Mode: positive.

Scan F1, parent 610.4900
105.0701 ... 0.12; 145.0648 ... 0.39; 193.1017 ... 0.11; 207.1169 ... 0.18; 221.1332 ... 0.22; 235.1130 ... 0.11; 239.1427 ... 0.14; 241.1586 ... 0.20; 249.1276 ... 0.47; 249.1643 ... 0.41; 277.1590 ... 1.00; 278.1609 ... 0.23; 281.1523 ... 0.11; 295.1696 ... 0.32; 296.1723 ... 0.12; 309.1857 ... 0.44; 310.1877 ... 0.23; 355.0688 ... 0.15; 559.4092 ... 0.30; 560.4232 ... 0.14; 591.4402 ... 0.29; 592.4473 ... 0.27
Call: Fragments with one fitting formula: 105.0701 C8H9+. Formula candidates: C32H68NO9+ (74% of fragment height). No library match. Observed at 7.7 min.

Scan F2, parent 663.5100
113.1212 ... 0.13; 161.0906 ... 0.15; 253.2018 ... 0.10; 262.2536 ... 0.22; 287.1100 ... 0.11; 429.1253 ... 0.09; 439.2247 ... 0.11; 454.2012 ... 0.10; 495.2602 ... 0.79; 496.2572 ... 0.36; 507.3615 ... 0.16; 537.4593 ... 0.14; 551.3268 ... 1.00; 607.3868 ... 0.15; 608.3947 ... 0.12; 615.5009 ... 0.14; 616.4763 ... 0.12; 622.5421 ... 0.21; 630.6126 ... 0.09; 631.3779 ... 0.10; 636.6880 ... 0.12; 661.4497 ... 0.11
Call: No formula scored well. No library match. Observed at 7.7 min.

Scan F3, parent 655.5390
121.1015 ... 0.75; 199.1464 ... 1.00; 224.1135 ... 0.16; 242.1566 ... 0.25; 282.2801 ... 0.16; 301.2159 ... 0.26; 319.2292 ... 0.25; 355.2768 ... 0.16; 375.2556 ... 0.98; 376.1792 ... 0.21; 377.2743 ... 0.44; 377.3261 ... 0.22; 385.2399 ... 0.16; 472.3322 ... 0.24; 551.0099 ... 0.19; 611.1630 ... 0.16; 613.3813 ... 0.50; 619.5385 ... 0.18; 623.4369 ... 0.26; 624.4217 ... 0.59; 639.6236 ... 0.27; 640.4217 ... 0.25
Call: Reads as inorganic or metal-containing ion. A better scan would help confirm this. Observed at 7.7 min.

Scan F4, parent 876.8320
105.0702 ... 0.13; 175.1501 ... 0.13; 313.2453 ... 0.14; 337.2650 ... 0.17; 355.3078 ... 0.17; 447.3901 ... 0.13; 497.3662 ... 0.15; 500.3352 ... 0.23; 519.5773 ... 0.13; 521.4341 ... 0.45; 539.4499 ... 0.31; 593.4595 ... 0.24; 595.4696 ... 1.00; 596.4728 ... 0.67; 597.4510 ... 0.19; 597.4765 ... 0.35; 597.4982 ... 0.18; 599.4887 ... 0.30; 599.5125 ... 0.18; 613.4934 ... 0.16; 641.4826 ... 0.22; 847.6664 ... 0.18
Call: Fragments with one fitting formula: 105.0702 C8H9+. No formula scored well. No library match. Observed at 7.7 min.

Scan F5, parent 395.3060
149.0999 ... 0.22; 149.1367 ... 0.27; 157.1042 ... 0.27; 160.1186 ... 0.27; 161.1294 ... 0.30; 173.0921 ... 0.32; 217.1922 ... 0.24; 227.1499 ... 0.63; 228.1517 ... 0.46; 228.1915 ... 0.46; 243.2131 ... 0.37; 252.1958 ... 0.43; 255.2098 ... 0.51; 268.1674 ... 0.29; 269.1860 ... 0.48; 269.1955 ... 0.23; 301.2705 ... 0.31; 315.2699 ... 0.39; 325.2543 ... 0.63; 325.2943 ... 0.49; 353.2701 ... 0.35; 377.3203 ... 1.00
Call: Fragments with one fitting formula: 173.0921 C7H13N2O3+. No formula scored well. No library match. Observed at 7.7 min.

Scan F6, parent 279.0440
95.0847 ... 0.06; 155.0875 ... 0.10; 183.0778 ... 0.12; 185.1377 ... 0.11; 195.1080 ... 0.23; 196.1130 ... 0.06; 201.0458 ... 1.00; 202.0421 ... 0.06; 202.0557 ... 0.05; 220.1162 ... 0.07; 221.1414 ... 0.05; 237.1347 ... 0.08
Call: Formula candidates: C12H11N2O4S+ (29% of fragment height). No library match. Observed at 7.7 min.

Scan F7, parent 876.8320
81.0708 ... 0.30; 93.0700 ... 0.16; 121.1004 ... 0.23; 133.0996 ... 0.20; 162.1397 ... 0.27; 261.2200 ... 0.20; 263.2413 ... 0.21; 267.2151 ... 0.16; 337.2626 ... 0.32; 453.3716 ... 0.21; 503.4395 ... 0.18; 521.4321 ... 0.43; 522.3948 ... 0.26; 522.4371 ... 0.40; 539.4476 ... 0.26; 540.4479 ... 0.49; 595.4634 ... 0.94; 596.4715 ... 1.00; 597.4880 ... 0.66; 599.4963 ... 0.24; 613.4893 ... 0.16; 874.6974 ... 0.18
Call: Fragments with one fitting formula: 93.0700 C7H9+, 81.0708 C6H9+. No formula scored well. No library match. Observed at 7.8 min.

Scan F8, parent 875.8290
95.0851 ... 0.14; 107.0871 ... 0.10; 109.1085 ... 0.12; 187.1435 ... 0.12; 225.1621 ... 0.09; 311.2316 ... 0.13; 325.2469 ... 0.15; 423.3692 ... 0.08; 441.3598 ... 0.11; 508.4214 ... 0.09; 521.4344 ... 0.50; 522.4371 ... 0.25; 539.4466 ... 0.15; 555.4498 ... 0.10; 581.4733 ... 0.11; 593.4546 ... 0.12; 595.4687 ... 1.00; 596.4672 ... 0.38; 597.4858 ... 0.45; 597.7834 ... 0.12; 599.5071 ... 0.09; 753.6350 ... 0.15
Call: Fragments with one fitting formula: 95.0851 C7H11+. No formula scored well. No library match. Observed at 7.8 min.

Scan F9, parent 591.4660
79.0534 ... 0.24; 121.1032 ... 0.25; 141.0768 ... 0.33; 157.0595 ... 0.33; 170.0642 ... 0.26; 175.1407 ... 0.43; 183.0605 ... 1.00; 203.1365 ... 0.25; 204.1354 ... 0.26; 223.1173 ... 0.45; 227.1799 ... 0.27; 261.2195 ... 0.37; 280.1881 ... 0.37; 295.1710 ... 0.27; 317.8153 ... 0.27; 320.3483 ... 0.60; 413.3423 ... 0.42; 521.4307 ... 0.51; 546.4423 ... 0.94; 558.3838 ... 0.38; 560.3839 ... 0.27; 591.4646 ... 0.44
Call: Fragments with one fitting formula: 141.0768 C5H9N4O+. No formula scored well. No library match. Observed at 7.8 min.

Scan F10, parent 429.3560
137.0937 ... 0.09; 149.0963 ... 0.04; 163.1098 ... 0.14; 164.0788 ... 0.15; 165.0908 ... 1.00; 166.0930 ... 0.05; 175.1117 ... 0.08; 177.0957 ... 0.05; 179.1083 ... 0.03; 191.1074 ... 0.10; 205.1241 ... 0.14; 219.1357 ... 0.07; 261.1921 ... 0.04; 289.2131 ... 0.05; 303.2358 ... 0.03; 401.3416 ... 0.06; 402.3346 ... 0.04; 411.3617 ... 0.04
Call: No formula scored well. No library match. Observed at 7.8 min.

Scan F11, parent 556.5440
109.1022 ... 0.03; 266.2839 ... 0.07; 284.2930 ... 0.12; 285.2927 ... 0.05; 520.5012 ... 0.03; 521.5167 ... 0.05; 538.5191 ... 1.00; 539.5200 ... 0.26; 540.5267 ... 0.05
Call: Reads as inorganic or metal-containing ion. Observed at 7.8 min.

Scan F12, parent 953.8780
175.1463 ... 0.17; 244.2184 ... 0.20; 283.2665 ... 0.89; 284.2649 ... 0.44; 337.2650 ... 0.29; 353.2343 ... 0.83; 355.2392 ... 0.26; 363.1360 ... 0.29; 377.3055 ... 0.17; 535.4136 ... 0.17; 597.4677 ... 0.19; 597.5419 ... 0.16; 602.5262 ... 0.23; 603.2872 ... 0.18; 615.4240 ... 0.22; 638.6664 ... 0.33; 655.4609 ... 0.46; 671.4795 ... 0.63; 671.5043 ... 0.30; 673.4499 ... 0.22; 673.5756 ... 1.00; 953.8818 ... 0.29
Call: No formula scored well. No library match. Observed at 7.8 min.

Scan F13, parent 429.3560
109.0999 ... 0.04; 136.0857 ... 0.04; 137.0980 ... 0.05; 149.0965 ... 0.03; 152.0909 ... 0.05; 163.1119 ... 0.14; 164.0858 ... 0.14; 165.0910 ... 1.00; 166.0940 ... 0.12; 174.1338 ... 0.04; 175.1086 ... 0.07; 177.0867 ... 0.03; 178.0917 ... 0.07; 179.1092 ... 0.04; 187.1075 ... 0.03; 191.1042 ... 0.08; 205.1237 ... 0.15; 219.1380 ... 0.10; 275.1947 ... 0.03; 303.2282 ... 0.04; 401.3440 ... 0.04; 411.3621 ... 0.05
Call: No formula scored well. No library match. Observed at 7.8 min.

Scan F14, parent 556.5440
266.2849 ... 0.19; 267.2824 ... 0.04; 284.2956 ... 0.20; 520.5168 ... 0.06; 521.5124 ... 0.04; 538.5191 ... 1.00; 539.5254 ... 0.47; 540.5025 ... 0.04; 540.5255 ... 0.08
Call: Reads as inorganic or metal-containing ion. Observed at 7.8 min.

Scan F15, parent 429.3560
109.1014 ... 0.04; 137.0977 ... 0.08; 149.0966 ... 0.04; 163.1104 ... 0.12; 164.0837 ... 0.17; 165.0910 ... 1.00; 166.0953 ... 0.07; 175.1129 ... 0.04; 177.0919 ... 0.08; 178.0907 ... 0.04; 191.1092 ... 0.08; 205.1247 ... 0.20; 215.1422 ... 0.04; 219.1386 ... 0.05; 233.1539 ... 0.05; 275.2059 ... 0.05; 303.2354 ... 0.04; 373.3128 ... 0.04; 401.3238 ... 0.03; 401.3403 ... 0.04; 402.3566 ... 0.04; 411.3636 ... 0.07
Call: No formula scored well. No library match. Observed at 7.8 min.

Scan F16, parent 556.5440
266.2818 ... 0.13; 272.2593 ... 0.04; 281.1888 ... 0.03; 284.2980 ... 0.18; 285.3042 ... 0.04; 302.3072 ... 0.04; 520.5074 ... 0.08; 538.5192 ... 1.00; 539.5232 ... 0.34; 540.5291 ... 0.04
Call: Reads as inorganic or metal-containing ion. Observed at 7.8 min.

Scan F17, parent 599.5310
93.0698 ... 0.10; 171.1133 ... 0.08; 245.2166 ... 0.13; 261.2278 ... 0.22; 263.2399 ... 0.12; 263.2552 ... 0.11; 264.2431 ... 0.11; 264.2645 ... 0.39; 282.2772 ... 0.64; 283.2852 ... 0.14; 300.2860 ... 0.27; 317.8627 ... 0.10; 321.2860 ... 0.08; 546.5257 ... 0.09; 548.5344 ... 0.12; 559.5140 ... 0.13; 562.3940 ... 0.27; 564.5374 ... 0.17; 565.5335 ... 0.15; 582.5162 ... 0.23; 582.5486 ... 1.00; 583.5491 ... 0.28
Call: Fragments with one fitting formula: 171.1133 C8H15N2O2+, 93.0698 C7H9+. No formula scored well. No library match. Observed at 7.9 min.

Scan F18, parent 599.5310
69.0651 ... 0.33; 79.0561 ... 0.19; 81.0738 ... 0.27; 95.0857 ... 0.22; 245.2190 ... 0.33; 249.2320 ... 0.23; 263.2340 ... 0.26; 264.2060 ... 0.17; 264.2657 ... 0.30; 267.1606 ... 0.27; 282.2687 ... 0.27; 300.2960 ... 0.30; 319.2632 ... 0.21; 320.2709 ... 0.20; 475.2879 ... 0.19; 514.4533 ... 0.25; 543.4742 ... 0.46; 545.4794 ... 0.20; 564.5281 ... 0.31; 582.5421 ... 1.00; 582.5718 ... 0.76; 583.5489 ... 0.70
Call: Fragments with one fitting formula: 95.0857 C7H11+. No formula scored well. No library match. Observed at 7.9 min.

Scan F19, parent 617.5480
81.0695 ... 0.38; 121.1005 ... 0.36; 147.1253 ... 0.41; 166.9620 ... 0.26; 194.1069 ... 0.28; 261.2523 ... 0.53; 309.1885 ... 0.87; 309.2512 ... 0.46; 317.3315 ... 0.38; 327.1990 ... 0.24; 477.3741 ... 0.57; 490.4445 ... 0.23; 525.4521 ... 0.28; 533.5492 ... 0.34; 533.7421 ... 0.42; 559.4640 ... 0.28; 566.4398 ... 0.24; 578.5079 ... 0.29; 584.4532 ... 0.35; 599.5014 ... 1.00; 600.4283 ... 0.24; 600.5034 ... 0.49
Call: Fragments with one fitting formula: 81.0695 C6H9+. No formula scored well. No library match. Observed at 7.9 min.

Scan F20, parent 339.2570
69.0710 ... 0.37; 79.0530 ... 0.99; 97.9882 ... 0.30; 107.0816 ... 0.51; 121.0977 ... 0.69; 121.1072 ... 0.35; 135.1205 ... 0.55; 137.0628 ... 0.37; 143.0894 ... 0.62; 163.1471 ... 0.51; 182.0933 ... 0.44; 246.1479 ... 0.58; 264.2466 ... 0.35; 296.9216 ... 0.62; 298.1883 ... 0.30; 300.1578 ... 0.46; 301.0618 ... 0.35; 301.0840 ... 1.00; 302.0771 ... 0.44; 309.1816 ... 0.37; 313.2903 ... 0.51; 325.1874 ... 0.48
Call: Fragments with one fitting formula: 121.0977 C4H13N2O2+, 107.0816 C3H11N2O2+. No formula scored well. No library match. Observed at 7.9 min.

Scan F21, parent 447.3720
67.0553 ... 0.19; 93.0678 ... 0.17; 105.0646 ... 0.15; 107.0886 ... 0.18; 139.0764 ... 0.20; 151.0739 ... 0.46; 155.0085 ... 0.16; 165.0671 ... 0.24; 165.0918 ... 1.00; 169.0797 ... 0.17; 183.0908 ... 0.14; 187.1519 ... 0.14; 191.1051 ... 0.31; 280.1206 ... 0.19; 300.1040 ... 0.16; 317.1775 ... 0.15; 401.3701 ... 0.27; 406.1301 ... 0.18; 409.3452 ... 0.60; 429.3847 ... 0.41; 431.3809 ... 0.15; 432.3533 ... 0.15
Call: Fragments with one fitting formula: 165.0918 C10H13O2+, 139.0764 C8H11O2+. No formula scored well. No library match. Observed at 7.9 min.

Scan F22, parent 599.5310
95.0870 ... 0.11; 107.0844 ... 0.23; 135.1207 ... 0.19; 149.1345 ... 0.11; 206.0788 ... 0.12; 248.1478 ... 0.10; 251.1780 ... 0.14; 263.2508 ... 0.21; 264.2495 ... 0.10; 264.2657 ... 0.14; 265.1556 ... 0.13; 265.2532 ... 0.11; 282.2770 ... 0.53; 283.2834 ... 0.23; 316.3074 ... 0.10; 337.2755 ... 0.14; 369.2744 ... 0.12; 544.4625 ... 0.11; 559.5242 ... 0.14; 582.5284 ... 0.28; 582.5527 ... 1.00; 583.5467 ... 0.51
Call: No formula scored well. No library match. Observed at 7.9 min.

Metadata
Mass spectrometer: Xevo TQ MS
Run type: blank
Title: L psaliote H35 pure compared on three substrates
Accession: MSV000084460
